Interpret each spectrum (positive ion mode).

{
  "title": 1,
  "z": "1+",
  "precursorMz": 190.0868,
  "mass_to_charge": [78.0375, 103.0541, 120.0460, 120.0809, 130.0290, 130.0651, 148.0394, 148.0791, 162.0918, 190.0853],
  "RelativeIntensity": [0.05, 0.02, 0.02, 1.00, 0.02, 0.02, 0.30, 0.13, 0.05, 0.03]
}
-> Composition C11H12NO2+; not identified further. Likely class: Carboxylic acids and derivatives. (p = 1.00). RT 393 s.
Ranked candidates: 0.30 N-acetylphenylalanine, CC(=O)NC(Cc1ccccc1)C(=O)O as [M+H-H2O]+; 0.07 4-benzyl-2-methyl-4H-1,3-oxazol-5-one, CC1=NC(Cc2ccccc2)C(=O)O1 as [M+H]+; 0.63 none of these
Fragment ions: 120.0809 C8H10N+ loss of C3H2O2; 148.0394 C8H6NO2+ loss of C3H6; 162.0918 C10H12NO+ loss of CO; 190.0853 precursor

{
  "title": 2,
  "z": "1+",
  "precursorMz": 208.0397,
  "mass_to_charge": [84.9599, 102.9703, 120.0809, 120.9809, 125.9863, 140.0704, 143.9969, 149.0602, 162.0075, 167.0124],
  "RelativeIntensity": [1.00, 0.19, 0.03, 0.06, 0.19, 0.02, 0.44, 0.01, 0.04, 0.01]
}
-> Reads as calcium adduct ion (CaC7H10N3O2+). (p = 0.80). RT 400 s.

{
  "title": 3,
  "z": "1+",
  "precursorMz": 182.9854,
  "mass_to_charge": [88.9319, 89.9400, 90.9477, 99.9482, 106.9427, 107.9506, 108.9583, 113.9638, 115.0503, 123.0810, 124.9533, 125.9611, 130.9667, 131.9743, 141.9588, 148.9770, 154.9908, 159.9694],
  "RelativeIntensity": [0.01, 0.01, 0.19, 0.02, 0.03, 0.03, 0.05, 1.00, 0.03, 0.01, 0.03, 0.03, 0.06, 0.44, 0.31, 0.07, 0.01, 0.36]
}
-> Likely inorganic or metal-containing ion. (p = 0.80). RT 395 s.

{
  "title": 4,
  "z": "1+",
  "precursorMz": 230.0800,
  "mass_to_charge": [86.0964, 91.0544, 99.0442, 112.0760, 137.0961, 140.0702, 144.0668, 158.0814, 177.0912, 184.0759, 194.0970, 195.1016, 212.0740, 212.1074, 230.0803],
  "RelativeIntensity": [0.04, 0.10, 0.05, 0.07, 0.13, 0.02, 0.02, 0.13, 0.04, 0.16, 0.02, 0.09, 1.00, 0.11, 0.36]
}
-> Ion formula probably C13H12NO3+. Possibly formed in the source. Much of the strong signal is not assigned to this ion. RT 397 s.

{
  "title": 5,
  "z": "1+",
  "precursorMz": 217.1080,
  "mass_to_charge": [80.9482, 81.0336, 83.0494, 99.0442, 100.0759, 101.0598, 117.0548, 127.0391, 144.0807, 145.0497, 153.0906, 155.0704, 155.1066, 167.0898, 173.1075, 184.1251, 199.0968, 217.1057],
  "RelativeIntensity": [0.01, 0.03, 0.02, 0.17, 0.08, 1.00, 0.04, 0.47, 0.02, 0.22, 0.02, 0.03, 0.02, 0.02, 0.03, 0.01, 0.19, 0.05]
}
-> Ion formula probably C10H17O5+. (p = 0.51). RT 397 s.
Fragment ions: 99.0442 C5H7O2+; 101.0598 C5H9O2+; 117.0548 C5H9O3+; 127.0391 C6H7O3+ loss of C4H10O2; 145.0497 C6H9O4+ loss of C4H8O; 199.0968 C10H15O4+ loss of H2O; 217.1057 precursor

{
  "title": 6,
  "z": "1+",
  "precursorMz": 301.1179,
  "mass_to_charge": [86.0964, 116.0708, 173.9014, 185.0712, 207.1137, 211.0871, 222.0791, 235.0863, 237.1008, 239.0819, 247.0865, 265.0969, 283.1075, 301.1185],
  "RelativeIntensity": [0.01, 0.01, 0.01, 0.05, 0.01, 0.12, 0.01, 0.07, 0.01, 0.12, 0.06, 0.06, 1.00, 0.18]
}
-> [M+H]+ of C16H16N2O4; best candidate, uncertain: 3,4,5-trihydroxy-1-(9H-pyrido[3,4-b]indol-1-yl)pentan-1-one, O=C(CC(O)C(O)CO)c1nccc2c1[nH]c1ccccc12. Likely class: Harmala alkaloids. (p = 0.64). RT 398 s.
Ranked candidates for C16H16N2O4 [M+H]+: 0.64 3,4,5-trihydroxy-1-(9H-pyrido[3,4-b]indol-1-yl)pentan-1-one, O=C(CC(O)C(O)CO)c1nccc2c1[nH]c1ccccc12; 0.03 3,4,5-trihydroxy-2-(9H-pyrido[3,4-b]indol-1-yl)pentanal, O=CC(c1nccc2c1[nH]c1ccccc12)C(O)C(O)CO; 0.33 none of these
Fragment ions: 185.0712 C11H9N2O+; 211.0871 C13H11N2O+ loss of C3H6O3; 235.0863 C15H11N2O+ loss of CH6O3; 239.0819 C14H11N2O2+ loss of C2H6O2; 247.0865 C16H11N2O+ loss of 3 H2O; 265.0969 C16H13N2O2+ loss of 2 H2O; 283.1075 C16H15N2O3+ loss of H2O; 301.1185 precursor

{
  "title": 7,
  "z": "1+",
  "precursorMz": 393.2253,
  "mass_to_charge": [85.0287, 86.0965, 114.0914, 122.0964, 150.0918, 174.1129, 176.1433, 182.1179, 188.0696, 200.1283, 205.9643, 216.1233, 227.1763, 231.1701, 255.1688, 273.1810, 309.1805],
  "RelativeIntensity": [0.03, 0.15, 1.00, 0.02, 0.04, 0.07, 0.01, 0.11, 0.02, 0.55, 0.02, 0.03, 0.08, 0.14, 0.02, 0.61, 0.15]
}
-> C17H33N2O8+; most likely C17H32N2O8 as [M+H]+. No structure assigned. (p = 0.71). RT 396 s.
Fragment ions: 86.0965 C5H12N+; 114.0914 C6H12NO+; 174.1129 C8H16NO3+; 182.1179 C10H16NO2+; 200.1283 C10H18NO3+; 227.1763 C12H23N2O2+; 231.1701 C11H23N2O3+; 273.1810 C13H25N2O4+; 309.1805 C16H25N2O4+ loss of CH8O4

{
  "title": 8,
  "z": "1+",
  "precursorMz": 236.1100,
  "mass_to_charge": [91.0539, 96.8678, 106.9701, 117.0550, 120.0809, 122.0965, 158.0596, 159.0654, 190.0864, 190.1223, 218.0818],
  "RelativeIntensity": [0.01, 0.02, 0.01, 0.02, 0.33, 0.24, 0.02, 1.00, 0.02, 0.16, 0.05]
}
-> Low-mass fragments fit 122.0965 C8H12N+, 120.0809 C8H10N+. Often a marker: 120.0809 (phenylalanine immonium); isomers are possible. RT 393 s.

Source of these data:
Organism: Fusarium culmorum and Serratia plymuthica
Instrument: Q-Exactive
Preparation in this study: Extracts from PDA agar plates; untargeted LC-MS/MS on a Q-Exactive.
Sample metadata: treatment: co-culture interaction zone; medium: PDA agar
Project: Fusarium - Serratia Interaction
